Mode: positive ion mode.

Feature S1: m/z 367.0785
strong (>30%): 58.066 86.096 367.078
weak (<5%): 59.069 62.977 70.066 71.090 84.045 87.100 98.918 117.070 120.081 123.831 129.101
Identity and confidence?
Candidate ion formulas, none certain: C16H19N2O4S2+ (score 0.20, explains 71%). Small ions: 86.096 C5H12N+, 58.066 C3H8N+. RT = 2.2 min

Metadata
Source given for the study: environmental samples
Acquired on: Q Exactive
This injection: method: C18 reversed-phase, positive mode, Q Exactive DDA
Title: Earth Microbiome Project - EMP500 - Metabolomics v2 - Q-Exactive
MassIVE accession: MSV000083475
